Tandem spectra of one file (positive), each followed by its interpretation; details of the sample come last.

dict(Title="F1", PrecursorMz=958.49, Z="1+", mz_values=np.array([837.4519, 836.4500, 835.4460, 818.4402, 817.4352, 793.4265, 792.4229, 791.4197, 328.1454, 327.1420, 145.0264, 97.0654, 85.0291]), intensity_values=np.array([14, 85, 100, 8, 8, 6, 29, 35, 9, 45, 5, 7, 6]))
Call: Fragments with one fitting formula: 97.0654 C6H9O+, 85.0291 C4H5O2+. Retention 5.0 min.

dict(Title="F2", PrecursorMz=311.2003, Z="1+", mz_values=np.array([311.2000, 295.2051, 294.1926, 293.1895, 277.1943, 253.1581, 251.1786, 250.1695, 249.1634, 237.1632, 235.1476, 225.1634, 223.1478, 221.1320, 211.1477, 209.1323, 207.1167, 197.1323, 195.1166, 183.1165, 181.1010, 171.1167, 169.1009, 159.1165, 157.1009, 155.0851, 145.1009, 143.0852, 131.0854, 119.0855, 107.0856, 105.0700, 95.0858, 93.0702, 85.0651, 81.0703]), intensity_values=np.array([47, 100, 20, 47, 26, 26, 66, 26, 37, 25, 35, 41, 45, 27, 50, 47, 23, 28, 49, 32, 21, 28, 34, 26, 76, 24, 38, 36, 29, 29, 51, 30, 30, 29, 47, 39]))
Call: Fragments with one fitting formula: 171.1167 C13H15+, 169.1009 C13H13+, 157.1009 C12H13+, 155.0851 C12H11+, 143.0852 C11H11+, 131.0854 C10H11+, 119.0855 C9H11+, 107.0856 C8H11+, 105.0700 C8H9+, 95.0858 C7H11+, 93.0702 C7H9+, 85.0651 C5H9O+, 81.0703 C6H9+. Retention 5.0 min.

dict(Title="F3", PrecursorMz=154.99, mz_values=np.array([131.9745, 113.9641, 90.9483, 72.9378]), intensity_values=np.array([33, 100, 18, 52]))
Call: Reads as inorganic or metal-containing ion. Estimated probability 0.80. Retention 4.9 min.

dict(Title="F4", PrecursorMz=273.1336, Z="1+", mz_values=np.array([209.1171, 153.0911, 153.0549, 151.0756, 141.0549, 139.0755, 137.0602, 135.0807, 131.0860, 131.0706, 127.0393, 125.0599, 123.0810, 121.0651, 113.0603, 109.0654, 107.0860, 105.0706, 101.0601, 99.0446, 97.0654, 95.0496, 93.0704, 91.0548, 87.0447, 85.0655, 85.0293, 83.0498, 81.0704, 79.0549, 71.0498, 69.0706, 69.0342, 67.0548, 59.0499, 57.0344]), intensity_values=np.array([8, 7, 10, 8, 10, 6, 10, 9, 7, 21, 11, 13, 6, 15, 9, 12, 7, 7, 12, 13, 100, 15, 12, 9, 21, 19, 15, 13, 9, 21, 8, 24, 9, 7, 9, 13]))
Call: Fragments with one fitting formula: 153.0549 C8H9O3+, 141.0549 C7H9O3+, 137.0602 C8H9O2+, 135.0807 C9H11O+, 131.0706 C6H11O3+, 127.0393 C6H7O3+, 125.0599 C7H9O2+, 123.0810 C8H11O+, 121.0651 C8H9O+, 113.0603 C6H9O2+, 109.0654 C7H9O+, 107.0860 C8H11+, 105.0706 C8H9+, 101.0601 C5H9O2+, 99.0446 C5H7O2+, 97.0654 C6H9O+, 95.0496 C6H7O+, 93.0704 C7H9+, 91.0548 C7H7+, 87.0447 C4H7O2+, 85.0655 C5H9O+, 83.0498 C5H7O+, 81.0704 C6H9+, 79.0549 C6H7+, 71.0498 C4H7O+, 69.0706 C5H9+, 69.0342 C4H5O+, 67.0548 C5H7+. Retention 4.9 min.

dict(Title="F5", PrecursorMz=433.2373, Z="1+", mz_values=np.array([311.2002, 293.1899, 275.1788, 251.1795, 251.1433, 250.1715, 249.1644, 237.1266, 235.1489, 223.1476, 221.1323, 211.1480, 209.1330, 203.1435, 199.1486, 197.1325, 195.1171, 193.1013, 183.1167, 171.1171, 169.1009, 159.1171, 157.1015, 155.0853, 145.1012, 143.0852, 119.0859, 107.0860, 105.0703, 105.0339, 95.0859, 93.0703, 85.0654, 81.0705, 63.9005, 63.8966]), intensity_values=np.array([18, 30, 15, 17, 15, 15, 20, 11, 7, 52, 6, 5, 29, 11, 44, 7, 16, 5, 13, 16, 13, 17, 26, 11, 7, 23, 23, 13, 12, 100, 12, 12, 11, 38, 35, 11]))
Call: Fragments with one fitting formula: 171.1171 C13H15+, 169.1009 C13H13+, 157.1015 C12H13+, 155.0853 C12H11+, 143.0852 C11H11+, 119.0859 C9H11+, 107.0860 C8H11+, 105.0703 C8H9+, 95.0859 C7H11+, 93.0703 C7H9+, 85.0654 C5H9O+, 81.0705 C6H9+. Retention 4.9 min.

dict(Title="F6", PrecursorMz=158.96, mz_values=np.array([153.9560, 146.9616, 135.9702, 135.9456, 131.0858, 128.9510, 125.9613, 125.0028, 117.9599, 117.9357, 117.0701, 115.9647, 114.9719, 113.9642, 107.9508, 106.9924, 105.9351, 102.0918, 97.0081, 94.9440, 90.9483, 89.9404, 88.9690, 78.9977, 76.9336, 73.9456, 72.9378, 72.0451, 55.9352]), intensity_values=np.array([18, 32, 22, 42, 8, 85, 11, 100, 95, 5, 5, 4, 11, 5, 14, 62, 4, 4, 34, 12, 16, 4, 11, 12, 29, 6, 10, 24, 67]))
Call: Likely calcium adduct ion: CaC4H2NO2Na+. Estimated probability 0.69. Retention 5.0 min.

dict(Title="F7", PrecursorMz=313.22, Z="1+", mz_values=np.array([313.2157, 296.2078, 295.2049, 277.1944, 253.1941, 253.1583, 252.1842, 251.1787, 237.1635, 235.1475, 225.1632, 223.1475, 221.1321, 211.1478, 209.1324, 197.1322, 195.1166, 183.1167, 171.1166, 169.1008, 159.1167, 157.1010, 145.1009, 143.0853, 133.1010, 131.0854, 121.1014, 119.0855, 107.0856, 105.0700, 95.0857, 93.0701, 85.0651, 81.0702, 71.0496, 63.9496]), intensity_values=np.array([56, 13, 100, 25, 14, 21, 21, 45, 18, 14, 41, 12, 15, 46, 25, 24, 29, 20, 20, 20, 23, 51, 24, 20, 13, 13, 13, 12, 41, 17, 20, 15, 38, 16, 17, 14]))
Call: Fragments with one fitting formula: 107.0856 C8H11+, 105.0700 C8H9+, 95.0857 C7H11+, 93.0701 C7H9+, 85.0651 C5H9O+, 81.0702 C6H9+, 71.0496 C4H7O+. Retention 5.0 min.

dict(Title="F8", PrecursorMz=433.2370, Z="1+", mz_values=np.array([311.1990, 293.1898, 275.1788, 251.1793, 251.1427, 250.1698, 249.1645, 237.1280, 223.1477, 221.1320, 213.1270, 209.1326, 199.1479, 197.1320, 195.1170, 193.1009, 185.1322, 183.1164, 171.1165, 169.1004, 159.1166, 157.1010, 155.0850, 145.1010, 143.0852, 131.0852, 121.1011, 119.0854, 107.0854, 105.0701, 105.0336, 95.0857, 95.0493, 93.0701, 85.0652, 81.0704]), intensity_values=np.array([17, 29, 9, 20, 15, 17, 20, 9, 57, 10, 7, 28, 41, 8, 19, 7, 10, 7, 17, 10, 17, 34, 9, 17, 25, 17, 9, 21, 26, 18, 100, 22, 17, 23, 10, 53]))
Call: Fragments with one fitting formula: 171.1165 C13H15+, 157.1010 C12H13+, 143.0852 C11H11+, 131.0852 C10H11+, 119.0854 C9H11+, 107.0854 C8H11+, 105.0701 C8H9+, 95.0857 C7H11+, 95.0493 C6H7O+, 93.0701 C7H9+, 85.0652 C5H9O+, 81.0704 C6H9+. Retention 5.0 min.

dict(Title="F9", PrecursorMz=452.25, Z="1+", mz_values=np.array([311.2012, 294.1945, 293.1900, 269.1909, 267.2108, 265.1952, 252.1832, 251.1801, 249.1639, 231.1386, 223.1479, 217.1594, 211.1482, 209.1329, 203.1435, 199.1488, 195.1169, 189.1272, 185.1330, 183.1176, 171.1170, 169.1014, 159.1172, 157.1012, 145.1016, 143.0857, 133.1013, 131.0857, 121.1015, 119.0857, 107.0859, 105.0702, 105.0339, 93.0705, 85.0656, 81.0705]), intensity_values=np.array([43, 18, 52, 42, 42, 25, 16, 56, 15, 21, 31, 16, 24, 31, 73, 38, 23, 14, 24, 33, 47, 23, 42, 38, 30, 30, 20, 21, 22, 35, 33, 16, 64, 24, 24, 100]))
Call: Ion formula probably C28H35O5+. The selected precursor is its M+1 isotope peak. Estimated probability 0.71. Retention 4.9 min.

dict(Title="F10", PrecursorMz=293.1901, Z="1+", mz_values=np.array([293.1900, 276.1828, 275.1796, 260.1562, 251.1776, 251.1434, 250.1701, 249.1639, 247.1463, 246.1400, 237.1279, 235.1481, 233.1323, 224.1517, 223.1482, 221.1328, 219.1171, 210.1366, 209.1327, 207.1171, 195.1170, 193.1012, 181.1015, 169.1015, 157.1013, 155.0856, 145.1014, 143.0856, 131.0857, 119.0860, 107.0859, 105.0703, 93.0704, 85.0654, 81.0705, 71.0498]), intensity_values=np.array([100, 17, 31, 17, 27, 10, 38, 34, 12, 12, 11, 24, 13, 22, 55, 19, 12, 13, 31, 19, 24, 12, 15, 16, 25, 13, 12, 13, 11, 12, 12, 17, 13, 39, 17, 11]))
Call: Fragments with one fitting formula: 169.1015 C13H13+, 157.1013 C12H13+, 155.0856 C12H11+, 143.0856 C11H11+, 131.0857 C10H11+, 119.0860 C9H11+, 107.0859 C8H11+, 105.0703 C8H9+, 93.0704 C7H9+, 85.0654 C5H9O+, 81.0705 C6H9+, 71.0498 C4H7O+. Retention 4.9 min.

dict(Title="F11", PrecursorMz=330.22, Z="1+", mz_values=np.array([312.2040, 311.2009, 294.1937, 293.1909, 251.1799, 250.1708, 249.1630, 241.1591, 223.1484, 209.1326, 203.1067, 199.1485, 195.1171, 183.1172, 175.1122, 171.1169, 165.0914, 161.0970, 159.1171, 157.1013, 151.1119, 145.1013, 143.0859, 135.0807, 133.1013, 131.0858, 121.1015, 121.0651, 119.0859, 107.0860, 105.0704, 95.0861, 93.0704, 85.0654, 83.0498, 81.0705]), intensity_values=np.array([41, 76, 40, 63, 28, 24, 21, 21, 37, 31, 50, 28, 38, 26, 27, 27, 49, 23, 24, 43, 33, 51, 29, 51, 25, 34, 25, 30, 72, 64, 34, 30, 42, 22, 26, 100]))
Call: Fragments with one fitting formula: 171.1169 C13H15+, 165.0914 C10H13O2+, 157.1013 C12H13+, 151.1119 C10H15O+, 143.0859 C11H11+, 131.0858 C10H11+, 121.0651 C8H9O+, 119.0859 C9H11+, 107.0860 C8H11+, 105.0704 C8H9+, 95.0861 C7H11+, 93.0704 C7H9+, 85.0654 C5H9O+, 83.0498 C5H7O+, 81.0705 C6H9+. Retention 5.0 min.

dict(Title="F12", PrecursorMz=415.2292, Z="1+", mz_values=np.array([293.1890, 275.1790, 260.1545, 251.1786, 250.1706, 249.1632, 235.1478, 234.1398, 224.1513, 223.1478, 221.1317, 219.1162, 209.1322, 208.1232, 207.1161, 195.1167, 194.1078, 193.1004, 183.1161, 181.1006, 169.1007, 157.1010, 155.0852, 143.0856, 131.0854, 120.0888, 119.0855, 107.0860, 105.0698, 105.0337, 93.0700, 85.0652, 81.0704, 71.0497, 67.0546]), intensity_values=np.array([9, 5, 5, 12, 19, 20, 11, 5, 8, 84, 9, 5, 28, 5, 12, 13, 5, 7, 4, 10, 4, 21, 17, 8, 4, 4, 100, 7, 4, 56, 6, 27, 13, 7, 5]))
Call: Fragments with one fitting formula: 157.1010 C12H13+, 155.0852 C12H11+, 143.0856 C11H11+, 119.0855 C9H11+, 107.0860 C8H11+, 93.0700 C7H9+, 85.0652 C5H9O+, 81.0704 C6H9+, 71.0497 C4H7O+. Retention 5.0 min.

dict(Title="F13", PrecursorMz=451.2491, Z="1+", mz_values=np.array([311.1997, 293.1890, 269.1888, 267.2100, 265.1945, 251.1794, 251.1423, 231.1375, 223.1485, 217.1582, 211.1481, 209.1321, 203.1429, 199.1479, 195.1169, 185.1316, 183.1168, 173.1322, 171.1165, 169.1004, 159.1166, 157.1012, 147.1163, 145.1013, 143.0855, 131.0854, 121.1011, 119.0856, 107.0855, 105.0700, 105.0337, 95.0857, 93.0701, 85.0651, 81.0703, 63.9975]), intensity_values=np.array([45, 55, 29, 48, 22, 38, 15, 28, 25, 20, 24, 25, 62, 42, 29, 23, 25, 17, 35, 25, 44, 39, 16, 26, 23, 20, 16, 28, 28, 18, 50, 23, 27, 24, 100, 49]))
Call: Fragments with one fitting formula: 173.1322 C13H17+, 171.1165 C13H15+, 157.1012 C12H13+, 143.0855 C11H11+, 131.0854 C10H11+, 119.0856 C9H11+, 107.0855 C8H11+, 105.0700 C8H9+, 95.0857 C7H11+, 93.0701 C7H9+, 85.0651 C5H9O+, 81.0703 C6H9+. Retention 5.0 min.

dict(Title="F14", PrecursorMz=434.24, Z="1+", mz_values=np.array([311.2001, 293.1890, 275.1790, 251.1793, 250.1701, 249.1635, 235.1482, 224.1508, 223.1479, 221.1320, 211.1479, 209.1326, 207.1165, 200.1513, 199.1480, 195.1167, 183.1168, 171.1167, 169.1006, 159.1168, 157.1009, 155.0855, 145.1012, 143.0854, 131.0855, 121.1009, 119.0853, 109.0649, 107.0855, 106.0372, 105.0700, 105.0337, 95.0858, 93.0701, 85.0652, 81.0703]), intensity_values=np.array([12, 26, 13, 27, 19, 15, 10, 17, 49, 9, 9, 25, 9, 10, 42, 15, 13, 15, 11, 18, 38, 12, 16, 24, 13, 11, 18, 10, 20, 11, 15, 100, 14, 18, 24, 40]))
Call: Fragments with one fitting formula: 171.1167 C13H15+, 157.1009 C12H13+, 155.0855 C12H11+, 143.0854 C11H11+, 131.0855 C10H11+, 119.0853 C9H11+, 109.0649 C7H9O+, 107.0855 C8H11+, 105.0700 C8H9+, 95.0858 C7H11+, 93.0701 C7H9+, 85.0652 C5H9O+, 81.0703 C6H9+. Retention 4.9 min.

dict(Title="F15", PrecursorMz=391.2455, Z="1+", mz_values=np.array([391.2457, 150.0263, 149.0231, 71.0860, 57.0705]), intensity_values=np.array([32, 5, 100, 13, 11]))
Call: Fragments with one fitting formula: 71.0860 C5H11+, 57.0705 C4H9+. Retention 5.0 min.

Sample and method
Organism or sample type: Euphorbiaceae
MS platform: Q-Exactive Plus
Preparation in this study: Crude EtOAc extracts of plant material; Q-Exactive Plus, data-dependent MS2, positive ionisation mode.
Material: plant crude extract
Method: Q-Exactive Plus, ddMS2, positive mode
Setting: New Caledonia
Extract: ethyl acetate
Title: New Caledonian Euphorbiaceae part1
Tags: euphorbiaceae, new-caledonia
MassIVE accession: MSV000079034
